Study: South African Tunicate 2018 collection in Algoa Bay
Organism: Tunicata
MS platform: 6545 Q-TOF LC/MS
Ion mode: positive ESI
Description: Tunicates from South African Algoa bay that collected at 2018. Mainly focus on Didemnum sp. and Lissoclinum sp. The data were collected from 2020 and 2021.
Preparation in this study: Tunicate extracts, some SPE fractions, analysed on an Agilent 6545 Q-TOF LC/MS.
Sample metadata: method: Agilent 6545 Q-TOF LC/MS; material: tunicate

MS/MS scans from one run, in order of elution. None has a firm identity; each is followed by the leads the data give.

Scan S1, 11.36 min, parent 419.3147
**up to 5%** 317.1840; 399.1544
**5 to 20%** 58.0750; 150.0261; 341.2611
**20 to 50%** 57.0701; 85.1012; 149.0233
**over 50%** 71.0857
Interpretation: Ranked ion formulas (unconfirmed): C26H43O4+ (68% of fragment height). Top candidate: [M+H]+ of C26H42O4. Assuming C26H43O4+: peaks explained: 149.0233 C8H5O3+, 85.1012 C6H13+, 71.0857 C5H11+, 57.0701 C4H9+.

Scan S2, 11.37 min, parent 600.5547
**20 to 50%** 55.0549 [C4H7+]; 57.0700 [C4H9+]; 68.0583; 69.0696 [C5H9+]; 83.0857 [C6H11+]; 93.0703 [C7H9+]; 110.1037; 283.2776
**over 50%** 56.0492 [C3H6N+]; 60.0451 [C2H6NO+]
Interpretation: Probably Cer 36:0;O4, C36H73NO5, as [M+H]+. This scan alone may not settle the call.

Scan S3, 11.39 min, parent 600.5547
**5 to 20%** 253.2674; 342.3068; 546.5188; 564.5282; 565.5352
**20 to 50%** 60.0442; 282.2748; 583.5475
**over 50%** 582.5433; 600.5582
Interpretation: Probably Cer 36:0;O4, C36H73NO5, as [M+H]+.

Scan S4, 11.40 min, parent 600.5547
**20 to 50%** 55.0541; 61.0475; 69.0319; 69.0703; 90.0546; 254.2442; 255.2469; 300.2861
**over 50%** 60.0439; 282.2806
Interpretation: Likely formula C36H73NO5 ([M+H]+, ion C36H74NO5+).

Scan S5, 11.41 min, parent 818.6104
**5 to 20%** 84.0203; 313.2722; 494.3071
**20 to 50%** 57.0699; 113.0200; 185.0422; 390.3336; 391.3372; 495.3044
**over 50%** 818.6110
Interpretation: Fragments with one fitting formula: 57.0699 C4H9+.

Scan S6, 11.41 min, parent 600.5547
**5 to 20%** 60.0436 [C2H6NO+]; 71.0837; 181.1538; 191.0898; 237.2179; 255.2478; 564.5288; 600.5521 [precursor]
**20 to 50%** 583.5464
**over 50%** 582.5449 [C36H72NO4+ (H2O lost)]
Interpretation: Probably Cer 36:0;O4, C36H73NO5, as [M+H]+.

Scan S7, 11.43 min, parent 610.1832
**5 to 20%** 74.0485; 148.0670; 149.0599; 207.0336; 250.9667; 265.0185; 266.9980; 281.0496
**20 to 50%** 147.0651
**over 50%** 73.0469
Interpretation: Reads as siloxane background ion.

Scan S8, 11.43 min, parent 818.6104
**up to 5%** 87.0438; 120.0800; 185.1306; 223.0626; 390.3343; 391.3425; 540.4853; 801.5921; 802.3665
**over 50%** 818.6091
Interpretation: Fragments with one fitting formula: 120.0800 C8H10N+, 87.0438 C4H7O2+. Commonly read as 120.0800 (phenylalanine immonium), though other structures fit.

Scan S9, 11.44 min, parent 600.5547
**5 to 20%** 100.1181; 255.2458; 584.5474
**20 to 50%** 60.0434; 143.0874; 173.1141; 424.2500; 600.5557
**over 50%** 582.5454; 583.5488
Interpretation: Probably Cer 36:0;O4, C36H73NO5, as [M+H]+.

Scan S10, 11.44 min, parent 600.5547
**20 to 50%** 70.0646 [C4H8N+]; 85.0996; 90.0526; 150.1340; 237.2374; 300.2895 [C18H38NO2+]
**over 50%** 57.0700 [C4H9+]; 60.0441 [C2H6NO+]; 254.2460; 282.2787 [C18H36NO+]
Interpretation: Tentatively the lipid Cer 36:0;O4 (C36H73NO5, [M+H]+).

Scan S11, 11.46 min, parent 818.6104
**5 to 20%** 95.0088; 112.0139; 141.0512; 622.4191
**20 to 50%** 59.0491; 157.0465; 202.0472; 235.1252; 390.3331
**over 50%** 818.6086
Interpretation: Fragments with one fitting formula: 59.0491 C3H7O+.

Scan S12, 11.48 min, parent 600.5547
**20 to 50%** 59.0488 [C3H7O+]; 93.0708 [C7H9+]; 98.1040; 99.0462; 125.1288; 242.2468 [C15H32NO+]; 255.2455
**over 50%** 60.0441 [C2H6NO+]; 95.0853 [C7H11+]; 282.2769
Interpretation: Best ion formula, uncertain: C36H74NO5+.

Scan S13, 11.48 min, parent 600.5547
**20 to 50%** 55.0557; 111.0642; 121.0997; 189.1625; 224.2332; 264.2704; 280.2604
**over 50%** 57.0703 [C4H9+]; 60.0438; 67.0543 [C5H7+]
Interpretation: Best ion formula, uncertain: C36H74NO5+.

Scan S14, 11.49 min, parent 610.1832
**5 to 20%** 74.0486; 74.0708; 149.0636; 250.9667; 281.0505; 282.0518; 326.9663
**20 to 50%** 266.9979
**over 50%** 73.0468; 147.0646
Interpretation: Reads as siloxane background ion.

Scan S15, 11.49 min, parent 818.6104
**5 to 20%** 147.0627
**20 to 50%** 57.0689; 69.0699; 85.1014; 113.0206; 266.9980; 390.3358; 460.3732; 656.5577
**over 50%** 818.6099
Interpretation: Mass differences fit C6H10O5 to 656.5577. Fragments with one fitting formula: 85.1014 C6H13+, 69.0699 C5H9+.

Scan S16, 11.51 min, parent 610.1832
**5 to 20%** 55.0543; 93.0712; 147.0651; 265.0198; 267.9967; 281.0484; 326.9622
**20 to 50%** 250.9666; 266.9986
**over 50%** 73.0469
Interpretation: Reads as siloxane background ion.

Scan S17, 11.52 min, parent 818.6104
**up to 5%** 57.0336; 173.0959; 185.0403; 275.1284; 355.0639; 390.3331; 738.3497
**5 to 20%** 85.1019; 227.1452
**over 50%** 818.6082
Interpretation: Fragments with one fitting formula: 85.1019 C6H13+, 57.0336 C3H5O+.

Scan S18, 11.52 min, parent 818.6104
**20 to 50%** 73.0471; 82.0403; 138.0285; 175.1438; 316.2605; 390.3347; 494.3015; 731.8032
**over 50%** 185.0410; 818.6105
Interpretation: Unknown.

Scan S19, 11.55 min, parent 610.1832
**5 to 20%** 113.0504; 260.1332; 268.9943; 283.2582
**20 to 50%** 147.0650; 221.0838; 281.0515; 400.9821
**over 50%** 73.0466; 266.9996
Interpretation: Reads as siloxane background ion.

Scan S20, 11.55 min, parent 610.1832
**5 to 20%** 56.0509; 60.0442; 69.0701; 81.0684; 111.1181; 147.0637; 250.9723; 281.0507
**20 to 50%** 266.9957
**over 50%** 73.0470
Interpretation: Reads as siloxane background ion.

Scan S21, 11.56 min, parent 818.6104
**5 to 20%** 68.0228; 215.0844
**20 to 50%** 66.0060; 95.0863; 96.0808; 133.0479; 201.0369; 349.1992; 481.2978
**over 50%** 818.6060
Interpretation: Fragments with one fitting formula: 96.0808 C6H10N+, 95.0863 C7H11+.

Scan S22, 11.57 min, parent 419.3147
**up to 5%** 150.0271
**5 to 20%** 71.0844; 131.0878; 154.0404; 196.2041; 223.1451
**20 to 50%** 57.0340; 57.0700; 85.0998
**over 50%** 149.0237
Interpretation: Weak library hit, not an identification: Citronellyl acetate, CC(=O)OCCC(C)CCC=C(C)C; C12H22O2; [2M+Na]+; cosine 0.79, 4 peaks. Ranked ion formulas (unconfirmed): C26H43O4+ (51% of fragment height). Fragments with one fitting formula: 57.0700 C4H9+, 57.0340 C3H5O+.

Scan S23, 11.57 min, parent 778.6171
**5 to 20%** 247.1298; 342.3370 [C21H44NO2+]; 598.5543 [C40H72NO2+ (C6H12O6 lost)]; 599.5573; 617.5623 [C44H73O+ (C2H11NO7 lost)]
**20 to 50%** 258.2299; 275.2321; 380.2193 [C21H32O6+•]; 438.3959 [C27H52NO3+]
**over 50%** 778.6204 [precursor]
Interpretation: Best ion formula, uncertain: C46H84NO8+. This scan alone may not settle the call.

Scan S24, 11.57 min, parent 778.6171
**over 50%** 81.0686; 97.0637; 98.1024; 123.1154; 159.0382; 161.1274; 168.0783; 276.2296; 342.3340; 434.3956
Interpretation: Best ion formula, uncertain: C46H84NO8+. This scan alone may not settle the call.

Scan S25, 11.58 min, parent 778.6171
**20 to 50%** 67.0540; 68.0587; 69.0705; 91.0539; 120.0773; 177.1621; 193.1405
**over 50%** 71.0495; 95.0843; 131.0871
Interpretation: Best ion formula, uncertain: C46H84NO8+. This scan alone may not settle the call.

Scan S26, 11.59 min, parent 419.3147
**up to 5%** 57.0676; 376.2519
**5 to 20%** 151.0278; 164.1126
**20 to 50%** 85.0998; 149.0229 [C8H5O3+]
**over 50%** 71.0856 [C5H11+]
Interpretation: Likely formula C26H42O4 ([M+H]+, ion C26H43O4+). Likely class: Benzene and substituted derivatives. This scan alone may not settle the call.
Structure candidates for C26H42O4 [M+H]+, most likely first: Bis(3,5,5-trimethylhexyl) phthalate, CC(CCOC(=O)c1ccccc1C(=O)OCCC(C)CC(C)(C)C)CC(C)(C)C: 0.12 | Diisononyl phthalate, CC(C)CCCCCCOC(=O)c1ccccc1C(=O)OCCCCCCC(C)C: 0.11 | CC(C)CCCCCCCOC(=O)c1ccccc1C(=O)OCCCCCC(C)C: 0.03 | something else: 0.74

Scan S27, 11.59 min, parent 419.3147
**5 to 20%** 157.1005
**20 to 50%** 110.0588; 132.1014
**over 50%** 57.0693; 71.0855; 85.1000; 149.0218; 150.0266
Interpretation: Ion formula C26H43O4+; adduct and structure open. This scan alone may not settle the call.

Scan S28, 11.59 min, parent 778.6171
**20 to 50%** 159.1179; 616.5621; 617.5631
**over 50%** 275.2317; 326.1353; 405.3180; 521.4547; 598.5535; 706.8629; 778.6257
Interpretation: Mass differences fit C6H10O5 to 616.5621, C6H12O6 to 598.5535.

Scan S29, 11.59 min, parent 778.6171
**20 to 50%** 95.0845 [C7H11+]; 114.0905 [C6H12NO+]; 133.0836; 134.0960 [C9H12N+]; 137.1311; 274.2516 [C19H32N+]; 342.3363 [C21H44NO2+]; 438.3917 [C27H52NO3+]; 492.4320
**over 50%** 260.2383 [C18H30N+]
Interpretation: Best ion formula, uncertain: C46H84NO8+. This scan alone may not settle the call.

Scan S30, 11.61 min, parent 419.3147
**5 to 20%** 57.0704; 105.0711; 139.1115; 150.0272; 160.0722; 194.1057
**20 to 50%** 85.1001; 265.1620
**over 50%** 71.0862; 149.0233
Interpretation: Fragments with one fitting formula: 71.0862 C5H11+, 57.0704 C4H9+.

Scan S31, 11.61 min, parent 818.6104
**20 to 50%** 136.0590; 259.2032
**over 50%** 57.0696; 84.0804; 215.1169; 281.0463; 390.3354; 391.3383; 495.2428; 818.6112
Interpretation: Fragments with one fitting formula: 84.0804 C5H10N+, 57.0696 C4H9+. Commonly read as 84.0804 (lysine or pipecolate immonium), though other structures fit.

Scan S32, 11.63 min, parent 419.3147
**up to 5%** 149.1601
**5 to 20%** 57.0704; 72.0885; 111.1154; 113.0575; 150.0238
**20 to 50%** 85.1022
**over 50%** 71.0858; 149.0234
Interpretation: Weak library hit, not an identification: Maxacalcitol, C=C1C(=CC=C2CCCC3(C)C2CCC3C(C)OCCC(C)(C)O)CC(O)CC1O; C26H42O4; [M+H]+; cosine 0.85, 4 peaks. Ranked ion formulas (unconfirmed): C26H43O4+ (51% of fragment height). Top candidate: [M+H]+ of C26H42O4. Assuming C26H43O4+: peaks explained: 149.0234 C8H5O3+, 71.0858 C5H11+, 57.0704 C4H9+.

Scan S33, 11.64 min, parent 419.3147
**up to 5%** 57.0703
**5 to 20%** 127.0754 [C7H11O2+]; 405.2766
**20 to 50%** 71.0854 [C5H11+]; 133.0994; 167.0323
**over 50%** 85.1008 [C6H13+]; 149.0232 [C8H5O3+]
Interpretation: Likely formula C26H42O4 ([M+H]+, ion C26H43O4+). Likely class: Benzene and substituted derivatives.
Structure candidates for C26H42O4 [M+H]+, most likely first: Diisononyl phthalate, CC(C)CCCCCCOC(=O)c1ccccc1C(=O)OCCCCCCC(C)C: 0.30 | Bis(3,5,5-trimethylhexyl) phthalate, CC(CCOC(=O)c1ccccc1C(=O)OCCC(C)CC(C)(C)C)CC(C)(C)C: 0.06 | Dinonyl phthalate, CCCCCCCCCOC(=O)c1ccccc1C(=O)OCCCCCCCCC: 0.05 | something else: 0.59

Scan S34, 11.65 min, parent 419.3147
**5 to 20%** 58.0722
**20 to 50%** 107.0859 [C8H11+]; 120.0783; 148.9841; 180.0659; 293.2244
**over 50%** 57.0704 [C4H9+]; 71.0854 [C5H11+]; 113.0951 [C7H13O+]; 149.0224 [C8H5O3+]
Interpretation: Likely formula C26H42O4 ([M+H]+, ion C26H43O4+). Likely class: Benzene and substituted derivatives.
Structure candidates for C26H42O4 [M+H]+, most likely first: Diisononyl phthalate, CC(C)CCCCCCOC(=O)c1ccccc1C(=O)OCCCCCCC(C)C: 0.11 | Octyl decyl phthalate, CCCCCCCCCCOC(=O)c1ccccc1C(=O)OCCCCCCCC: 0.06 | CC(C)CCCCCCCCOC(=O)c1ccccc1C(=O)OCCCCC(C)C: 0.05 | CC(C)CCCCCCCOC(=O)c1ccccc1C(=O)OCCCCCC(C)C: 0.03 | something else: 0.75
